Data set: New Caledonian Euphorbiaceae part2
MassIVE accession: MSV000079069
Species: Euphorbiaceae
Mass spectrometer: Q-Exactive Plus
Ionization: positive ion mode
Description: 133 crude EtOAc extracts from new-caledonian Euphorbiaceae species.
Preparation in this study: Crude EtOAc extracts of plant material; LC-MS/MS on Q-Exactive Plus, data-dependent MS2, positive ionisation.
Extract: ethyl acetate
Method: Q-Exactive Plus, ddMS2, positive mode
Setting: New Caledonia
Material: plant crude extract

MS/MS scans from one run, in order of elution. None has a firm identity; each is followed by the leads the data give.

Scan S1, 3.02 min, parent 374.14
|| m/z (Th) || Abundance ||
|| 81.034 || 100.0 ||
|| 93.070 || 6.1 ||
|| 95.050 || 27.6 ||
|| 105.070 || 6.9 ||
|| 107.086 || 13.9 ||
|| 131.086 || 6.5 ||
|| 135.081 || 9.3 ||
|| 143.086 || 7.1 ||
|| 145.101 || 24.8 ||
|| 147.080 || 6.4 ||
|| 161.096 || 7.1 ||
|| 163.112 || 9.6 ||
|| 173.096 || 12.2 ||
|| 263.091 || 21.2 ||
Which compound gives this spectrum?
By mass alone: 163.112 C11H15O+, 145.101 C11H13+, 143.086 C11H11+, 135.081 C9H11O+, 131.086 C10H11+, 107.086 C8H11+, 105.070 C8H9+, 95.050 C6H7O+, 93.070 C7H9+, 81.034 C5H5O+. Formula: undetermined. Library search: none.

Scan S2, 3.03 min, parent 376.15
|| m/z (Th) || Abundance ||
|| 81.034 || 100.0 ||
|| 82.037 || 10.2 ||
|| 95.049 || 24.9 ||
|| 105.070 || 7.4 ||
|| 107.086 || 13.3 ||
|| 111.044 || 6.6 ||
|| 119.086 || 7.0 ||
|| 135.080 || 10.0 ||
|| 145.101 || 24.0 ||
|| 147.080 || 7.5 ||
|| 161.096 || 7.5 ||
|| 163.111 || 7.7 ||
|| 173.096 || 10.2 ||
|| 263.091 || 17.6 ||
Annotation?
By mass alone: 145.101 C11H13+, 135.080 C9H11O+, 119.086 C9H11+, 111.044 C6H7O2+, 107.086 C8H11+, 105.070 C8H9+, 95.049 C6H7O+, 81.034 C5H5O+. Formula: undetermined. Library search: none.

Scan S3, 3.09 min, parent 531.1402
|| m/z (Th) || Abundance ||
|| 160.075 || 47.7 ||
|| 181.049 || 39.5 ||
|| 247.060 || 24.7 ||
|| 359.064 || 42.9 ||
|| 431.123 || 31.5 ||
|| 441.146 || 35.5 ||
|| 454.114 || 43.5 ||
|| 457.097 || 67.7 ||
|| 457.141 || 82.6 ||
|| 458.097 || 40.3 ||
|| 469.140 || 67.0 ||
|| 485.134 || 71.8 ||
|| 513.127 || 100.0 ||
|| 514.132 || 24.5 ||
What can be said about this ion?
Formula: undetermined. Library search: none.

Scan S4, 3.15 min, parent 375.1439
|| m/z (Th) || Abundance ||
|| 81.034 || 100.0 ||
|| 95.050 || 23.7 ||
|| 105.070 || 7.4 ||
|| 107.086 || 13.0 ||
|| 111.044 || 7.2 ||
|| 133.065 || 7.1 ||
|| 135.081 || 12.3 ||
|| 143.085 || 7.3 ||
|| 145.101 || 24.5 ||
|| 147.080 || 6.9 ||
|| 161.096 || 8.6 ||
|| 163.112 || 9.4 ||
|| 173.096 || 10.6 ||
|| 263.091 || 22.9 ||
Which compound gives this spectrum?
By mass alone: 163.112 C11H15O+, 143.085 C11H11+, 135.081 C9H11O+, 111.044 C6H7O2+, 107.086 C8H11+, 105.070 C8H9+, 95.050 C6H7O+, 81.034 C5H5O+. Formula: undetermined. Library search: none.

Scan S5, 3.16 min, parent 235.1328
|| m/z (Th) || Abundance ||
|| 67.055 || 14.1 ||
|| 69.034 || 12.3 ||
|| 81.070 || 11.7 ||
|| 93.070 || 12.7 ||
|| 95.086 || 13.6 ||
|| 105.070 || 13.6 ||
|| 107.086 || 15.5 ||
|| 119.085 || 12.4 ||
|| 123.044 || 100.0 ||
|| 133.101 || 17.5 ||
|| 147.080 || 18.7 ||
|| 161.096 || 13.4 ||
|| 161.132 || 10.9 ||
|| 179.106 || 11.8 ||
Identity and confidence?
By mass alone: 161.096 C11H13O+, 147.080 C10H11O+, 123.044 C7H7O2+, 119.085 C9H11+, 107.086 C8H11+, 105.070 C8H9+, 95.086 C7H11+, 93.070 C7H9+, 81.070 C6H9+, 69.034 C4H5O+, 67.055 C5H7+. Formula: undetermined. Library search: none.

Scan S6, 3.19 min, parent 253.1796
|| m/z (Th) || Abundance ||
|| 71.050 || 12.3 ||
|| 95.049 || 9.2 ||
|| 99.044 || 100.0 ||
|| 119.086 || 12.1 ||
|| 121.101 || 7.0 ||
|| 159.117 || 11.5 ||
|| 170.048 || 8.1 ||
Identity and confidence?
By mass alone: 119.086 C9H11+, 99.044 C5H7O2+, 95.049 C6H7O+, 71.050 C4H7O+. Formula: undetermined. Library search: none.

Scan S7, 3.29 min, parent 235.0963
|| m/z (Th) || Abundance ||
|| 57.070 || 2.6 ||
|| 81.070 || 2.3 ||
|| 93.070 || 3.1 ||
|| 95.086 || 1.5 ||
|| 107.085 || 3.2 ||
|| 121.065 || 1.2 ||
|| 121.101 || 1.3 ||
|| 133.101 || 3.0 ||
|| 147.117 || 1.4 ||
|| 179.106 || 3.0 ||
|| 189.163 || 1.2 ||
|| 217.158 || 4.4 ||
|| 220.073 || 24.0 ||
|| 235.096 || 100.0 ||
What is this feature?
By mass alone: 147.117 C11H15+, 133.101 C10H13+, 121.065 C8H9O+, 107.085 C8H11+, 95.086 C7H11+, 93.070 C7H9+, 81.070 C6H9+, 57.070 C4H9+. Formula: undetermined. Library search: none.

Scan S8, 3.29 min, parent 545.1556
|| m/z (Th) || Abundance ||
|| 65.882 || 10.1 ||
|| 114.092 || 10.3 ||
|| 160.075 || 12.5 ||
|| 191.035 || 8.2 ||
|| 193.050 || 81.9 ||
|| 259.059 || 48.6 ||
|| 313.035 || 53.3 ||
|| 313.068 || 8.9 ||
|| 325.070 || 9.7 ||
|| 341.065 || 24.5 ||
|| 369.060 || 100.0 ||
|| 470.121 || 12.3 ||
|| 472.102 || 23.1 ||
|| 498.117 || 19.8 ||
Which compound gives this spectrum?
By mass alone: 114.092 C6H12NO+. Formula: undetermined. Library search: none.
